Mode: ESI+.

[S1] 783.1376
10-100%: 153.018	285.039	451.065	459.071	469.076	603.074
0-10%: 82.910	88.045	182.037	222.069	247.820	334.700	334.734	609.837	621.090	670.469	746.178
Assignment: Best ion formula, uncertain: C36H31O20+. It comes off at 4.6 min.
Fragment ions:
621.090 C30H21O15+ (C6H10O5 lost)
459.071 C25H15O9+
451.065 C23H15O10+
153.018 C7H5O4+

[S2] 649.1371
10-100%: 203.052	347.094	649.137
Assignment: C27H30NaO17+; most likely C27H30O17 as [M+Na]+. No structure assigned. It comes off at 4.4 min.
Fragment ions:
649.137 precursor
347.094 C12H20NaO10+
203.052 C6H12NaO6+
Structure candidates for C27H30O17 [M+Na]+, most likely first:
Quercetin 3-beta-laminaribioside, O=c1c(OC2OC(CO)C(O)C(OC3OC(CO)C(O)C(O)C3O)C2O)c(-c2ccc(O)c(O)c2)oc2cc(O)cc(O)c12, p=0.12
something else, p=0.88

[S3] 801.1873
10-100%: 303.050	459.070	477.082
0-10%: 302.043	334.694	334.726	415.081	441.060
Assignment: Best ion formula, uncertain: C37H37O20+. This scan alone may not settle the call. It comes off at 4.6 min.
Fragment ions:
477.082 C25H17O10+
459.070 C25H15O9+
441.060 C25H13O8+
415.081 C24H15O7+
303.050 C15H11O7+

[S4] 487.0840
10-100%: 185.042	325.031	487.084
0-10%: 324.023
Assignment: [M+Na]+ of C21H20O12; a weak lead is Hyperoside, O=c1c(OC2OC(CO)C(O)C(O)C2O)c(-c2ccc(O)c(O)c2)oc2cc(O)cc(O)c12 or something close to it. Class: Flavonoids. It comes off at 4.5 min.
Fragment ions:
487.084 precursor
325.031 C15H10NaO7+ (C6H10O5 lost)
185.042 C6H10NaO5+
Structure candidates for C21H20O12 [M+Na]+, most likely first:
Hyperoside, O=c1c(OC2OC(CO)C(O)C(O)C2O)c(-c2ccc(O)c(O)c2)oc2cc(O)cc(O)c12, p=0.65
Isoquercitroside, O=c1c(OC2OC(C(O)CO)C(O)C2O)c(-c2ccc(O)c(O)c2)oc2cc(O)cc(O)c12, p=0.08
something else, p=0.27

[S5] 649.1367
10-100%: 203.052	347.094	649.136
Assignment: C27H30NaO17+; most likely C27H30O17 as [M+Na]+. No structure assigned. Class: Flavonoids. It comes off at 4.4 min.
Fragment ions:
649.136 precursor
347.094 C12H20NaO10+
203.052 C6H12NaO6+
Structure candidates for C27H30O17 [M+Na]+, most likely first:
Quercetin 3-beta-laminaribioside, O=c1c(OC2OC(CO)C(O)C(OC3OC(CO)C(O)C(O)C3O)C2O)c(-c2ccc(O)c(O)c2)oc2cc(O)cc(O)c12, p=0.12
something else, p=0.88

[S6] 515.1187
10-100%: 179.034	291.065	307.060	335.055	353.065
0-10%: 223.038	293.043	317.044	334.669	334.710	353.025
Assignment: Best ion formula, uncertain: C25H23O12+. It comes off at 4.5 min.
Fragment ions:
335.055 C19H11O6+ (C6H12O6 lost)
307.060 C18H11O5+
291.065 C18H11O4+
179.034 C9H7O4+

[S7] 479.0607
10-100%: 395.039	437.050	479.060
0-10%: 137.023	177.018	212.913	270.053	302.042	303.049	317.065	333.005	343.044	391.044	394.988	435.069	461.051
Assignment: Mass differences fit C2H2O to 437.050. Small ions: 137.023 C7H5O3+. No confident formula. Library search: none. It comes off at 4.3 min.

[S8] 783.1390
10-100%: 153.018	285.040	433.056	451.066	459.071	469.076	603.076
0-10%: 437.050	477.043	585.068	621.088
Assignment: Best ion formula, uncertain: C36H31O20+. It comes off at 4.4 min.
Fragment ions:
621.088 C30H21O15+ (C6H10O5 lost)
469.076 C23H17O11+
459.071 C25H15O9+
451.066 C23H15O10+
437.050 C22H13O10+
433.056 C23H13O9+
285.040 C15H9O6+
153.018 C7H5O4+

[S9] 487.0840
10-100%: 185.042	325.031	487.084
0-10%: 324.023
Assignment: [M+Na]+ of C21H20O12; a weak lead is Hyperoside, O=c1c(OC2OC(CO)C(O)C(O)C2O)c(-c2ccc(O)c(O)c2)oc2cc(O)cc(O)c12 or something close to it. Class: Flavonoids. It comes off at 4.6 min.
Fragment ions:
487.084 precursor
325.031 C15H10NaO7+ (C6H10O5 lost)
324.023 C15H9NaO7+•
185.042 C6H10NaO5+
Structure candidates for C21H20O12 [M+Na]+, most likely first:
Hyperoside, O=c1c(OC2OC(CO)C(O)C(O)C2O)c(-c2ccc(O)c(O)c2)oc2cc(O)cc(O)c12, p=0.65
Isoquercitroside, O=c1c(OC2OC(C(O)CO)C(O)C2O)c(-c2ccc(O)c(O)c2)oc2cc(O)cc(O)c12, p=0.08
something else, p=0.27

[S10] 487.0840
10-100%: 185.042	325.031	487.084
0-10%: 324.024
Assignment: [M+Na]+ of C21H20O12; a weak lead is Hyperoside, O=c1c(OC2OC(CO)C(O)C(O)C2O)c(-c2ccc(O)c(O)c2)oc2cc(O)cc(O)c12 or something close to it. Class: Flavonoids. It comes off at 4.5 min.
Fragment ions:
487.084 precursor
325.031 C15H10NaO7+ (C6H10O5 lost)
324.024 C15H9NaO7+•
185.042 C6H10NaO5+
Structure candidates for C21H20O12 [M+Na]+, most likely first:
Hyperoside, O=c1c(OC2OC(CO)C(O)C(O)C2O)c(-c2ccc(O)c(O)c2)oc2cc(O)cc(O)c12, p=0.65
Isoquercitroside, O=c1c(OC2OC(C(O)CO)C(O)C2O)c(-c2ccc(O)c(O)c2)oc2cc(O)cc(O)c12, p=0.08
something else, p=0.27

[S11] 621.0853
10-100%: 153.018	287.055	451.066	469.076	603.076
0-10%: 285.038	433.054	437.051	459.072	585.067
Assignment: Mass differences fit H2O to 603.076. Ranked ion formulas (unconfirmed): C28H22NaO15+ 0.85. If right, neutral C28H22O15, [M+Na]+. Assuming C28H22NaO15+: fragments: 603.076 C28H20NaO14+, 469.076 C23H17O11+, 459.072 C25H15O9+, 451.066 C23H15O10+, 437.051 C22H13O10+, 433.054 C21H14NaO9+, 287.055 C15H11O6+, 285.038 C13H10NaO6+, 153.018 C7H5O4+. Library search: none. It comes off at 4.4 min.

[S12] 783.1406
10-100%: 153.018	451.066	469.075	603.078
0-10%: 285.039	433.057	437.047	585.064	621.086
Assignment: Best ion formula, uncertain: C36H31O20+. It comes off at 4.5 min.
Fragment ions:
603.078 C30H19O14+ (C6H12O6 lost)
451.066 C23H15O10+
433.057 C23H13O9+
285.039 C15H9O6+
153.018 C7H5O4+

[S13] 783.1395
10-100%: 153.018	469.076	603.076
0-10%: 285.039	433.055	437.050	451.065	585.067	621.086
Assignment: Best ion formula, uncertain: C36H31O20+. It comes off at 4.4 min.
Fragment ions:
603.076 C30H19O14+ (C6H12O6 lost)
469.076 C23H17O11+
451.065 C23H15O10+
433.055 C23H13O9+
285.039 C15H9O6+
153.018 C7H5O4+

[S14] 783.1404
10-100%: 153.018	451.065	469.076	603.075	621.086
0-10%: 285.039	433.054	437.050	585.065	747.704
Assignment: Best ion formula, uncertain: C36H31O20+. It comes off at 4.5 min.
Fragment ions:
469.076 C23H17O11+
451.065 C23H15O10+
285.039 C15H9O6+
153.018 C7H5O4+

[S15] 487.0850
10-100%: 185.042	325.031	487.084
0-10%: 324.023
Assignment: [M+Na]+ of C21H20O12; a weak lead is Hyperoside, O=c1c(OC2OC(CO)C(O)C(O)C2O)c(-c2ccc(O)c(O)c2)oc2cc(O)cc(O)c12 or something close to it. Class: Flavonoids. It comes off at 4.5 min.
Fragment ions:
487.084 precursor
325.031 C15H10NaO7+ (C6H10O5 lost)
324.023 C15H9NaO7+•
185.042 C6H10NaO5+
Structure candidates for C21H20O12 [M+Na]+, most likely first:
Hyperoside, O=c1c(OC2OC(CO)C(O)C(O)C2O)c(-c2ccc(O)c(O)c2)oc2cc(O)cc(O)c12, p=0.65
Isoquercitroside, O=c1c(OC2OC(C(O)CO)C(O)C2O)c(-c2ccc(O)c(O)c2)oc2cc(O)cc(O)c12, p=0.08
something else, p=0.27

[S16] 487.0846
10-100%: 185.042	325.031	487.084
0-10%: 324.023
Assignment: [M+Na]+ of C21H20O12; a weak lead is Hyperoside, O=c1c(OC2OC(CO)C(O)C(O)C2O)c(-c2ccc(O)c(O)c2)oc2cc(O)cc(O)c12 or something close to it. Class: Flavonoids. It comes off at 4.6 min.
Fragment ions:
487.084 precursor
325.031 C15H10NaO7+ (C6H10O5 lost)
185.042 C6H10NaO5+
Structure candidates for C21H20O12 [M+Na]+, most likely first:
Hyperoside, O=c1c(OC2OC(CO)C(O)C(O)C2O)c(-c2ccc(O)c(O)c2)oc2cc(O)cc(O)c12, p=0.65
Isoquercitroside, O=c1c(OC2OC(C(O)CO)C(O)C2O)c(-c2ccc(O)c(O)c2)oc2cc(O)cc(O)c12, p=0.08
something else, p=0.27

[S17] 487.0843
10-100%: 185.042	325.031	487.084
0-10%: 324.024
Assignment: [M+Na]+ of C21H20O12; a weak lead is Hyperoside, O=c1c(OC2OC(CO)C(O)C(O)C2O)c(-c2ccc(O)c(O)c2)oc2cc(O)cc(O)c12 or something close to it. Class: Flavonoids. It comes off at 4.6 min.
Fragment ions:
487.084 precursor
325.031 C15H10NaO7+ (C6H10O5 lost)
324.024 C15H9NaO7+•
185.042 C6H10NaO5+
Structure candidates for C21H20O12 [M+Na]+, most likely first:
Hyperoside, O=c1c(OC2OC(CO)C(O)C(O)C2O)c(-c2ccc(O)c(O)c2)oc2cc(O)cc(O)c12, p=0.65
Isoquercitroside, O=c1c(OC2OC(C(O)CO)C(O)C2O)c(-c2ccc(O)c(O)c2)oc2cc(O)cc(O)c12, p=0.08
something else, p=0.27

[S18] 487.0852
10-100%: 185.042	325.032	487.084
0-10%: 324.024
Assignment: [M+Na]+ of C21H20O12; a weak lead is Hyperoside, O=c1c(OC2OC(CO)C(O)C(O)C2O)c(-c2ccc(O)c(O)c2)oc2cc(O)cc(O)c12 or something close to it. Class: Flavonoids. It comes off at 4.5 min.
Fragment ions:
487.084 precursor
325.032 C15H10NaO7+ (C6H10O5 lost)
324.024 C15H9NaO7+•
185.042 C6H10NaO5+
Structure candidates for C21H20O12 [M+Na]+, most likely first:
Hyperoside, O=c1c(OC2OC(CO)C(O)C(O)C2O)c(-c2ccc(O)c(O)c2)oc2cc(O)cc(O)c12, p=0.65
Isoquercitroside, O=c1c(OC2OC(C(O)CO)C(O)C2O)c(-c2ccc(O)c(O)c2)oc2cc(O)cc(O)c12, p=0.08
something else, p=0.27

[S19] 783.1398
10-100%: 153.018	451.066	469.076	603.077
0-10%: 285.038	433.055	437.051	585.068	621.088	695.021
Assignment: Best ion formula, uncertain: C36H31O20+. It comes off at 4.4 min.
Fragment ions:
621.088 C30H21O15+ (C6H10O5 lost)
603.077 C30H19O14+ (C6H12O6 lost)
469.076 C23H17O11+
451.066 C23H15O10+
437.051 C22H13O10+
433.055 C23H13O9+
153.018 C7H5O4+

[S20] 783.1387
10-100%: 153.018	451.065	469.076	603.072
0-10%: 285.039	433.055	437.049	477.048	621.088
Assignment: Best ion formula, uncertain: C36H31O20+. It comes off at 4.4 min.
Fragment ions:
621.088 C30H21O15+ (C6H10O5 lost)
451.065 C23H15O10+
433.055 C23H13O9+
153.018 C7H5O4+

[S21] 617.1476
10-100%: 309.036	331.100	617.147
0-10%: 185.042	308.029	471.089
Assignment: Likely kaempferol-3-O-rutinoside, CC1OC(OCC2OC(Oc3c(-c4ccc(O)cc4)oc4cc(O)cc(O)c4c3=O)C(O)C(O)C2O)C(O)C(O)C1O or a close isomer (C27H30O15, [M+Na]+). Class: Flavonoids. It comes off at 4.4 min.
Fragment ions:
617.147 precursor
471.089 C21H20NaO11+ (C6H10O4 lost)
331.100 C12H20NaO9+
309.036 C15H10NaO6+
185.042 C6H10NaO5+
Structure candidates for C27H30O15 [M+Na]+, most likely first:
kaempferol-3-O-rutinoside, CC1OC(OCC2OC(Oc3c(-c4ccc(O)cc4)oc4cc(O)cc(O)c4c3=O)C(O)C(O)C2O)C(O)C(O)C1O, p=0.83
something else, p=0.17

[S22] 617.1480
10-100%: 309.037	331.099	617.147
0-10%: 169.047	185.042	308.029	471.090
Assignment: Likely kaempferol-3-O-rutinoside, CC1OC(OCC2OC(Oc3c(-c4ccc(O)cc4)oc4cc(O)cc(O)c4c3=O)C(O)C(O)C2O)C(O)C(O)C1O or a close isomer (C27H30O15, [M+Na]+). Class: Flavonoids. It comes off at 4.4 min.
Fragment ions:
617.147 precursor
331.099 C12H20NaO9+
309.037 C15H10NaO6+
185.042 C6H10NaO5+
Structure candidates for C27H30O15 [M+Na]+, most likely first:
kaempferol-3-O-rutinoside, CC1OC(OCC2OC(Oc3c(-c4ccc(O)cc4)oc4cc(O)cc(O)c4c3=O)C(O)C(O)C2O)C(O)C(O)C1O, p=0.83
something else, p=0.17

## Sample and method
Sample origin: Cypripedium reginae
Mass spectrometer: Orbitrap Fusion
Setting: botanical garden, adult live plants
Material: flower
Study: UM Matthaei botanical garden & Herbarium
Tags: Plant peptides
Accession: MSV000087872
